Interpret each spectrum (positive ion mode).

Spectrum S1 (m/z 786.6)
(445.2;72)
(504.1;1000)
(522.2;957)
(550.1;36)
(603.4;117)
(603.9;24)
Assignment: Tentative composition C44H85NO8P+. Retention time: 25.7 min.

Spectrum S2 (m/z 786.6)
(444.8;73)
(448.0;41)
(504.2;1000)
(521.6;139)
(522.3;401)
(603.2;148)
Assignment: Tentative composition C44H85NO8P+. Retention time: 25.7 min.

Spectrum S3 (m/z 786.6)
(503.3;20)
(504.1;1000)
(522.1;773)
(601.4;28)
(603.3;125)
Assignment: Tentative composition C44H85NO8P+. This scan alone may not settle the call. Retention time: 25.6 min.

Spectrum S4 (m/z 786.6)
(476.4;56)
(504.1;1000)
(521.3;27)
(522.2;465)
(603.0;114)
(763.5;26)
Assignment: Tentative composition C44H85NO8P+. This scan alone may not settle the call. Retention time: 25.3 min.

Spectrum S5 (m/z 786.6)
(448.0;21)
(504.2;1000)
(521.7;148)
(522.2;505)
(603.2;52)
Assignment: Tentative composition C44H85NO8P+. This scan alone may not settle the call. Retention time: 25.4 min.

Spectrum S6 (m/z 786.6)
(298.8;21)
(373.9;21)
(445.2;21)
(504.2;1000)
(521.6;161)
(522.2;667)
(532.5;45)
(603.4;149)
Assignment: Tentative composition C44H85NO8P+. Retention time: 25.6 min.

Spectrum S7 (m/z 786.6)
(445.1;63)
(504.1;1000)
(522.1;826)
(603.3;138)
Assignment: Tentative composition C44H85NO8P+. This scan alone may not settle the call. Retention time: 25.8 min.

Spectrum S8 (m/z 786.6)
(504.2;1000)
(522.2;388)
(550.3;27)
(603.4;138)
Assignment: Tentative composition C44H85NO8P+. Retention time: 25.4 min.

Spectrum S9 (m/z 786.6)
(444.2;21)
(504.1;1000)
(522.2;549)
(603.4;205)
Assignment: Tentative composition C44H85NO8P+. This scan alone may not settle the call. Retention time: 25.5 min.

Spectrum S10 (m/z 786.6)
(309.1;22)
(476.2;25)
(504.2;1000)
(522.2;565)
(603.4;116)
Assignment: Tentative composition C44H85NO8P+. Retention time: 25.4 min.

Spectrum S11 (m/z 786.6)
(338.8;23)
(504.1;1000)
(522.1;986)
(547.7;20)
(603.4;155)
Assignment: Tentative composition C44H85NO8P+. Retention time: 25.4 min.

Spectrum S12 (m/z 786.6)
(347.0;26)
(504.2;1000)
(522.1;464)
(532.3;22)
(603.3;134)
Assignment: Tentative composition C44H85NO8P+. Retention time: 25.5 min.

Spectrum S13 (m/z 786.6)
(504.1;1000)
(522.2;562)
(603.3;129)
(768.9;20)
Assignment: Tentative composition C44H85NO8P+. Retention time: 25.5 min.

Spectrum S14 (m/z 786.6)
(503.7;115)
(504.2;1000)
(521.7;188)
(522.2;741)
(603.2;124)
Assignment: Tentative composition C44H85NO8P+. This scan alone may not settle the call. Retention time: 25.8 min.

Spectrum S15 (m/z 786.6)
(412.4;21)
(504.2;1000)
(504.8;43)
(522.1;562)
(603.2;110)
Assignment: Tentative composition C44H85NO8P+. Retention time: 25.2 min.

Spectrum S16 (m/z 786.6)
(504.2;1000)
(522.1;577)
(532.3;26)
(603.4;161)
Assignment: Tentative composition C44H85NO8P+. Retention time: 25.3 min.

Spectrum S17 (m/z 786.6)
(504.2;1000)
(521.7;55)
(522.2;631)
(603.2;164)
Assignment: Tentative composition C44H85NO8P+. Retention time: 25.5 min.

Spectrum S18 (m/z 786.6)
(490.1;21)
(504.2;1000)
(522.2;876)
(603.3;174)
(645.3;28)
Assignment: Tentative composition C44H85NO8P+. Retention time: 25.7 min.

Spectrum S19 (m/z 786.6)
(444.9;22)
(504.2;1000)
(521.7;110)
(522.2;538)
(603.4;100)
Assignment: Tentative composition C44H85NO8P+. Retention time: 25.2 min.

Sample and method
Sample origin: Homo sapiens
Preparation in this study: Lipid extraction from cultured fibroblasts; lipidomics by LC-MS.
Treatment: mock infection
Material: fibroblast cells
Dataset: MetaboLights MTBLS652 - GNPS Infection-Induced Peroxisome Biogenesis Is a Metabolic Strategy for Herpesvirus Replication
